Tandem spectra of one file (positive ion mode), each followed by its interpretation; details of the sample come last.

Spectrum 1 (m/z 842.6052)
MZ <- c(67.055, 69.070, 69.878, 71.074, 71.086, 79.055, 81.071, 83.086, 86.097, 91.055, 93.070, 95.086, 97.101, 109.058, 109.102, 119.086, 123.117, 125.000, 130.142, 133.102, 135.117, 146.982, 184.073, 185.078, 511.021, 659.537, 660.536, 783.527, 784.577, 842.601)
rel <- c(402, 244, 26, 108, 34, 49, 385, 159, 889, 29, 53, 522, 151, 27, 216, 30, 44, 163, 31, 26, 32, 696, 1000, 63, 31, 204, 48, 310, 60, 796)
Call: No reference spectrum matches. No confident formula. Small ions: 109.102 C8H13+, 97.101 C7H13+, 95.086 C7H11+, 93.070 C7H9+, 86.097 C5H12N+, 83.086 C6H11+, 81.071 C6H9+, 69.070 C5H9+, 67.055 C5H7+. Retention 14.6 min.

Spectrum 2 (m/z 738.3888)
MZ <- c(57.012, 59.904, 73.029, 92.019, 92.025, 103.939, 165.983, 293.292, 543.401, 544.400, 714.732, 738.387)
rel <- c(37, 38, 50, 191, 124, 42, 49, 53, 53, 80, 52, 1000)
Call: Best ion formula, uncertain: C42H57KN3O6+. Another ion of the same compound would help confirm this. Retention 5.7 min.

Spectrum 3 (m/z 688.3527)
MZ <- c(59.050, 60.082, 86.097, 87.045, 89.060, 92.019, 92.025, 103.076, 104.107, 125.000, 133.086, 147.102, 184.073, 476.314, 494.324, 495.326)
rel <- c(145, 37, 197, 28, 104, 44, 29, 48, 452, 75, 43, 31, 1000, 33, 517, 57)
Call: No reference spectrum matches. No confident formula. Small ions: 104.107 C5H14NO+, 89.060 C4H9O2+, 86.097 C5H12N+. Retention 3.0 min.

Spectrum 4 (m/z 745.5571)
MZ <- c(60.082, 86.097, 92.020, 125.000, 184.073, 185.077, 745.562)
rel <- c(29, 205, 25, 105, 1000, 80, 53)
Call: Best ion formula, uncertain: C41H79NO8P+. Retention 13.5 min.

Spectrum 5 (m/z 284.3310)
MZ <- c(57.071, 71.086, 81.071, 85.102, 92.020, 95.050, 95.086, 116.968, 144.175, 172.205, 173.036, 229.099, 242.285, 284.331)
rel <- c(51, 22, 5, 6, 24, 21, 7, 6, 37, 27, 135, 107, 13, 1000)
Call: Best ion formula, uncertain: C19H42N+. Retention 3.0 min.

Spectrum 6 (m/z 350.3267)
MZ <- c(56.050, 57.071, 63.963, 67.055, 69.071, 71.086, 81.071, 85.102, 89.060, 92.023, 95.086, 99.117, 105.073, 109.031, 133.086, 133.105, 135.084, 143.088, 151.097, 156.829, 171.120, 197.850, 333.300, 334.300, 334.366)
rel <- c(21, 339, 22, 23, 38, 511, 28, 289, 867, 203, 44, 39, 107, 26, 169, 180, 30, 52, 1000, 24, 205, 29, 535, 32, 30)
label <- c(NA, "C4H9+", NA, NA, NA, "C5H11+", NA, "C6H13+", NA, NA, "C7H11+", NA, NA, NA, NA, NA, NA, NA, "C6H15O4+", NA, NA, NA, NA, NA, NA)
Call: Tentatively 2-[2-(2-tridecoxyethoxy)ethoxy]ethanol, CCCCCCCCCCCCCOCCOCCOCCO or a related isomer (C19H40O4, [M+NH4]+). Estimated probability 0.51. Retention 4.5 min.
Ranked candidates for C19H40O4 [M+NH4]+: 2-[2-(2-tridecoxyethoxy)ethoxy]ethanol, CCCCCCCCCCCCCOCCOCCOCCO 0.35 | 2-[2-[2-(11-methyldodecoxy)ethoxy]ethoxy]ethanol, CC(C)CCCCCCCCCCOCCOCCOCCO 0.05 | none of these 0.60

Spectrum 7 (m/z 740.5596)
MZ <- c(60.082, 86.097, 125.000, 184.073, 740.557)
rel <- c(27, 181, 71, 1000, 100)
label <- c(NA, "C5H12N+", "C2H6O4P+", "C5H15NO4P+", "precursor")
Call: Likely the lipid PC O-34:4 (C42H78NO7P, [M+H]+). Estimated probability 0.89. Retention 12.6 min.

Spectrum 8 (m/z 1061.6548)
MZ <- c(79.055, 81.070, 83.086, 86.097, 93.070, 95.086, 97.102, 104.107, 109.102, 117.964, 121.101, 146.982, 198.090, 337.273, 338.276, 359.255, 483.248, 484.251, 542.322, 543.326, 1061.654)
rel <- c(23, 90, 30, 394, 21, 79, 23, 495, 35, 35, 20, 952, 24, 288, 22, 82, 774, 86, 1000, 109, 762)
label <- c(NA, "C6H9+", NA, "C5H12N+", NA, "C7H11+", NA, "C5H14NO+", NA, NA, NA, NA, NA, "C19H38NaO3+", NA, "C18H35N2O5+", NA, NA, NA, NA, "precursor")
Call: Ion formula C52H100N2NaO14P2+; adduct and structure open. Estimated probability 0.90. Retention 3.1 min.

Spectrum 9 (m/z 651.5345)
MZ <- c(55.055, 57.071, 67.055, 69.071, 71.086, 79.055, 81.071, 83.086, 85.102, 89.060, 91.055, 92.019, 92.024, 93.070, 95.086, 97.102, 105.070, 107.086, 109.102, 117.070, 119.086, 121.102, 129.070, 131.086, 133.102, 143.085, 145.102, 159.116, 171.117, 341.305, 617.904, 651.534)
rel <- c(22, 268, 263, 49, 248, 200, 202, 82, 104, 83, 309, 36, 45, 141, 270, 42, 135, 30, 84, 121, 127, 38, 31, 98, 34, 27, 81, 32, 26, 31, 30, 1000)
label <- c("C4H7+", "C4H9+", "C5H7+", "C5H9+", "C5H11+", "C6H7+", "C6H9+", "C6H11+", "C6H13+", NA, "C7H7+", NA, NA, "C7H9+", "C7H11+", "C7H13+", "C8H9+", "C8H11+", "C8H13+", "C9H9+", "C9H11+", "C9H13+", "C10H9+", "C10H11+", "C10H13+", "C11H11+", "C11H13+", NA, "C13H15+", NA, NA, "precursor")
Call: Best ion formula, uncertain: C43H71O4+. Retention 12.9 min.

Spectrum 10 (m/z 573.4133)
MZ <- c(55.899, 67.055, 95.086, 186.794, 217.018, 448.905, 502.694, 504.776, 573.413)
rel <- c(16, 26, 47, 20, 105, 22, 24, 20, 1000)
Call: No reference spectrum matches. No confident formula. Small ions: 95.086 C7H11+, 67.055 C5H7+. Retention 6.2 min.

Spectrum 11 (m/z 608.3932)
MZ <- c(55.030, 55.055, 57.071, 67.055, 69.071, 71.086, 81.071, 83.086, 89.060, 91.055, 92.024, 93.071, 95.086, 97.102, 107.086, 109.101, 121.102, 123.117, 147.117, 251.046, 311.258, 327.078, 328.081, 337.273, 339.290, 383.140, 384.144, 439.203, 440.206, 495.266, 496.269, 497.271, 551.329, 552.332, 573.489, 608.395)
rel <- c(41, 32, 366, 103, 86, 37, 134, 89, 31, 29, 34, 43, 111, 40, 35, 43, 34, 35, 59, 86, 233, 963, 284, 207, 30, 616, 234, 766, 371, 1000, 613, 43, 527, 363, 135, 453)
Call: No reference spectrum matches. No confident formula. Losses from the precursor: C4H8 to 552.332. Small ions: 147.117 C11H15+, 95.086 C7H11+, 83.086 C6H11+, 81.071 C6H9+, 69.071 C5H9+, 67.055 C5H7+. Retention 15.0 min.

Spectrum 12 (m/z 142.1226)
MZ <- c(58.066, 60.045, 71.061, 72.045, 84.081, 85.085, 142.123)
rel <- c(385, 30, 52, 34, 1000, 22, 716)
label <- c("C3H8N+ loss of C5H8O", NA, NA, NA, "C5H10N+ loss of C3H6O", NA, "precursor")
Call: Likely formula C8H15NO ([M+H]+, ion C8H16NO+). Estimated probability 0.72. Retention 4.0 min.

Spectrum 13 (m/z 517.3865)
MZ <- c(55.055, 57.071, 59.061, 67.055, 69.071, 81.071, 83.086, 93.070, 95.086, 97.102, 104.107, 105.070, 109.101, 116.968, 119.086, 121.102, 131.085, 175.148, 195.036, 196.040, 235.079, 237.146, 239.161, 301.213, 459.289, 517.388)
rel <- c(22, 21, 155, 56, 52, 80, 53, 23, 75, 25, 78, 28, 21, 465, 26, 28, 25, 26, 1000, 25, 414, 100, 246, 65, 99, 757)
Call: Best ion formula, uncertain: C30H54NaO5+. Another ion of the same compound would help confirm this. Much of the strong signal is not assigned to this ion. Retention 7.0 min.

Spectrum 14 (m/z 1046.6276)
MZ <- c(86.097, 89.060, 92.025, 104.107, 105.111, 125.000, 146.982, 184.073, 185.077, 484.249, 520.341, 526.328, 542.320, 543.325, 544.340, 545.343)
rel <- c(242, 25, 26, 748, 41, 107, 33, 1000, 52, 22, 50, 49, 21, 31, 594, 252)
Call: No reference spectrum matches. No confident formula. Small ions: 104.107 C5H14NO+, 86.097 C5H12N+. Retention 3.2 min.

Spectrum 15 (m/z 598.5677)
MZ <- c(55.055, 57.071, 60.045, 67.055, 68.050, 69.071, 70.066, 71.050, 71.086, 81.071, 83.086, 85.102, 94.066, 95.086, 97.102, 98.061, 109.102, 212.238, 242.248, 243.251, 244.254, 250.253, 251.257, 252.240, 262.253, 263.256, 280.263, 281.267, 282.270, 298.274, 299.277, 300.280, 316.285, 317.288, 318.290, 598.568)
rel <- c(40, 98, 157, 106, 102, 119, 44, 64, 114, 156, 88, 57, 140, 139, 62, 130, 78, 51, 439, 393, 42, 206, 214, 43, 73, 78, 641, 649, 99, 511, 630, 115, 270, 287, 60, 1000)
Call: Best ion formula, uncertain: C37H74NO4+. The selected precursor is its M+2 isotope peak. Retention 14.6 min.

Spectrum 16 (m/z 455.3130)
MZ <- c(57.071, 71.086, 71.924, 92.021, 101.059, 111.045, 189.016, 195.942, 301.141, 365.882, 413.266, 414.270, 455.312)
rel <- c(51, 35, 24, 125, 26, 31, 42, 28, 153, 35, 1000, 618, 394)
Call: Ion formula C27H44NaO4+; adduct and structure open. Another ion of the same compound would help confirm this. Retention 10.5 min.

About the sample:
Organism: Homo sapiens
Mass spectrometer: Q-Exactive MS
Study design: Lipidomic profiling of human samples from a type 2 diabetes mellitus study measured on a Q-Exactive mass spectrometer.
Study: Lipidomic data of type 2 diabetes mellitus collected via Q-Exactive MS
